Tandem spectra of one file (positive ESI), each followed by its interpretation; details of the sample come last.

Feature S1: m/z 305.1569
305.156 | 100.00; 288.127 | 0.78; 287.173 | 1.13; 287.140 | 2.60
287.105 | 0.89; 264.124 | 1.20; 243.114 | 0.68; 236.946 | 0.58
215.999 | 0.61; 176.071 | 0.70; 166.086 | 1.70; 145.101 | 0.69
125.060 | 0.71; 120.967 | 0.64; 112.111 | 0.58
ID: Ion formula probably C12H26NaO7+. This ion alone may not settle the call. Elutes at 178 s.

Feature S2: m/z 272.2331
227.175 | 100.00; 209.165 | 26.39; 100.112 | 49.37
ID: Losses from the precursor: C2H7N to 227.175. Ranked ion formulas (unconfirmed): C14H30N3O2+ 0.84. The first would be C14H29N3O2 as [M+H]+. Under C14H30N3O2+: peaks explained: 227.175 C12H23N2O2+, 209.165 C12H21N2O+, 100.112 C6H14N+. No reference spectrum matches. Elutes at 182 s.

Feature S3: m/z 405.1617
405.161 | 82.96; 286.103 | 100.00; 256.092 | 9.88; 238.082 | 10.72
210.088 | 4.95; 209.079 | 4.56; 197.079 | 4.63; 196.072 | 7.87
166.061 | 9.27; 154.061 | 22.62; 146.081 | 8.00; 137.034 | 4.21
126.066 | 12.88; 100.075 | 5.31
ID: Ranked ion formulas (unconfirmed): C15H25N4O9+ 0.63. The first would be C15H24N4O9 as [M+H]+. Under C15H25N4O9+: peaks explained: 286.103 C11H16N3O6+, 256.092 C10H14N3O5+, 238.082 C10H12N3O4+, 210.088 C9H12N3O3+, 196.072 C8H10N3O3+, 166.061 C7H8N3O2+, 154.061 C6H8N3O2+, 146.081 C6H12NO3+, 137.034 C6H5N2O2+, 126.066 C5H8N3O+, 100.075 C5H10NO+. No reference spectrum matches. Elutes at 183 s.

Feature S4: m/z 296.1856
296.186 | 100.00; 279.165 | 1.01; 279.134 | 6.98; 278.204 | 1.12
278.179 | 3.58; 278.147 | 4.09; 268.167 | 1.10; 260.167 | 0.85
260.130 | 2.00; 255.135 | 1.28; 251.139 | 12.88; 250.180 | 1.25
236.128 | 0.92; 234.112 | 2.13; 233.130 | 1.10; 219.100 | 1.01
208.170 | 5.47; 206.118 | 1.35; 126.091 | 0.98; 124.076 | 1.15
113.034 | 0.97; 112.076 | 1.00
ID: Ion formula probably C16H26NO4+. Elutes at 183 s.

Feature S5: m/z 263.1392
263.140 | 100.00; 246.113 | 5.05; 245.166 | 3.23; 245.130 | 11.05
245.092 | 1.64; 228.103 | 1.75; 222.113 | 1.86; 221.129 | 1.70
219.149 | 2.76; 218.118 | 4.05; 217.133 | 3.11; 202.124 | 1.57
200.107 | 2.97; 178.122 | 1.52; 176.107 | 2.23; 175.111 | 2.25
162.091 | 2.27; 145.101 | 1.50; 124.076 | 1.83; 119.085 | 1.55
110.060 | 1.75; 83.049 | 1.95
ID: Ion formula C14H19N2O3+; adduct and structure open. Estimated probability 1.00. Elutes at 189 s.
Fragment ions: 83.049: C5H7O+ (loss of C9H12N2O2); 110.060: C6H8NO+ (loss of C8H11NO2); 119.085: C9H11+ (loss of C5H8N2O3); 124.076: C7H10NO+ (loss of C7H9NO2); 145.101: C11H13+ (loss of C3H6N2O3); 162.091: C10H12NO+ (loss of C4H7NO2); 175.111: C12H15O+ (loss of C2H4N2O2); 176.107: C11H14NO+ (loss of C3H5NO2); 178.122: C11H16NO+ (loss of C3H3NO2); 200.107: C13H14NO+ (loss of CH5NO2); 217.133: C13H17N2O+ (loss of CH2O2); 218.118: C13H16NO2+ (loss of CH3NO); 219.149: C13H19N2O+ (loss of CO2); 221.129: C12H17N2O2+ (loss of C2H2O); 222.113: C12H16NO3+ (loss of C2H3N); 228.103: C14H14NO2+ (loss of H2O + NH3); 246.113: C14H16NO3+ (loss of NH3); 263.140: precursor

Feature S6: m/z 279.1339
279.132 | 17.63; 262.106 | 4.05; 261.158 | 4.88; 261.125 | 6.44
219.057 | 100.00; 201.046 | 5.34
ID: Ion formula C14H19N2O4+; adduct and structure open. This scan alone may not settle the call. Elutes at 192 s.

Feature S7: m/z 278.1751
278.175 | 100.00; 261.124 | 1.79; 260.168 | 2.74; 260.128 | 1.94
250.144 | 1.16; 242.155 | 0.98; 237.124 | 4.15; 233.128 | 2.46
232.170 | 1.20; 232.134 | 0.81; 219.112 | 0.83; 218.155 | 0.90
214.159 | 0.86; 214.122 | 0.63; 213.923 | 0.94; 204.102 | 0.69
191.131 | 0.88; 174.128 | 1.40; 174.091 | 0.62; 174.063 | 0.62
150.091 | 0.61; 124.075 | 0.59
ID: C16H24NO3+; most likely C16H23NO3 as [M+H]+. No structure assigned. Elutes at 193 s.

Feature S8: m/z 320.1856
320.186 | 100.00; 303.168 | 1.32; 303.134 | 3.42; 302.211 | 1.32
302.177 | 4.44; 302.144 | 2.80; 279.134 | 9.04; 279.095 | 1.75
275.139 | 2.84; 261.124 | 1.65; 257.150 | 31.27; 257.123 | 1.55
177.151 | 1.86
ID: Ion formula probably C18H26NO4+. This scan alone may not settle the call. Elutes at 195 s.

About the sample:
Source given for the study: environmental samples
Acquired on: Q Exactive
Method: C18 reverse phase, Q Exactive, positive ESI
Extract: solid phase extraction (PPL), methanol
Material: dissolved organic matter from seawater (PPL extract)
Title: Lab ETNP 2017 and 2018
Keywords: DOM, marine metabolomes
